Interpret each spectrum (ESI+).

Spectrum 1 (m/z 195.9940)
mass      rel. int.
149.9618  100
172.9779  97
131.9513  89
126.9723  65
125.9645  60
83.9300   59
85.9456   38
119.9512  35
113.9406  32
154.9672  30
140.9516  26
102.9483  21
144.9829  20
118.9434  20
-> Likely inorganic or metal-containing ion. Estimated probability 0.80. tR 8.4 min.

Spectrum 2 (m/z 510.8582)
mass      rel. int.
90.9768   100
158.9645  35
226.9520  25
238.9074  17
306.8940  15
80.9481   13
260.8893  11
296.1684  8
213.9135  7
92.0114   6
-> Likely inorganic or metal-containing ion. Estimated probability 0.80. tR 8.3 min.

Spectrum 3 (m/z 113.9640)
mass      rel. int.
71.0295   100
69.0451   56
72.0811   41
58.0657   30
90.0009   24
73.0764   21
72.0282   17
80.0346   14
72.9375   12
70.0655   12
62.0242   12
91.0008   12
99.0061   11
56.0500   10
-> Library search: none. Formula: undetermined. tR 8.3 min.

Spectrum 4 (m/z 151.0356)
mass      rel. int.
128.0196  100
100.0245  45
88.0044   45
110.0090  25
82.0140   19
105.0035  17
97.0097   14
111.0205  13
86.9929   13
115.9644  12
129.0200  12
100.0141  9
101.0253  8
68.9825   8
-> Reads as magnesium adduct ion (MgC5H7N2O2+). This scan alone may not settle the call. Estimated probability 0.77. tR 8.4 min.

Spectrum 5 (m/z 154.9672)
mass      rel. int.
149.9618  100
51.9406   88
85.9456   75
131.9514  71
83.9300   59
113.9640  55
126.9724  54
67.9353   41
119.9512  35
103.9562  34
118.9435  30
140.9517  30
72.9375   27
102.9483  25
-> Likely inorganic or metal-containing ion. Estimated probability 0.80. tR 8.4 min.

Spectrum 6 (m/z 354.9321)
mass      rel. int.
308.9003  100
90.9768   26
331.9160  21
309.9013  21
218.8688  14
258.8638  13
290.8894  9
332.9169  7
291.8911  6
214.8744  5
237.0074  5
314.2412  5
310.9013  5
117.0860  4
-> Likely inorganic or metal-containing ion. Estimated probability 0.80. tR 8.3 min.

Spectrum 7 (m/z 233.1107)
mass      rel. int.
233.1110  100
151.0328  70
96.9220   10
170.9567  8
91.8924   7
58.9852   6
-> Ion C13H17N2S+, likely [M+H]+ of C13H16N2S; structure open. This scan alone may not settle the call. Estimated probability 0.86. tR 8.3 min.
Possible structures for C13H16N2S [M+H]+ (probability): Rezatomidine, Cc1cccc(C(C)c2c[nH]c(=S)[nH]2)c1C: 0.10; N-Cyclohexyl-1,3-benzothiazol-2-amine, c1ccc2sc(NC3CCCCC3)nc2c1: 0.04; something else: 0.86
Peak formulas, by exact mass: 151.0328 = C7H7N2S+ (loss of C6H10); 233.1110 = precursor

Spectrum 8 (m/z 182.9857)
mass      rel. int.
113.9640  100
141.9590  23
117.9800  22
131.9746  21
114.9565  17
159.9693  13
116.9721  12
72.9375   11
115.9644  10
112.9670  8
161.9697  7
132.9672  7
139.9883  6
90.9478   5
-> Likely inorganic or metal-containing ion. Estimated probability 0.80. tR 8.4 min.

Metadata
Sample origin: Homo sapiens
Mass spectrometer: Q Exactive
Material: serum
Study: U19 T1000 Serum Untargeted Metabolomics
MassIVE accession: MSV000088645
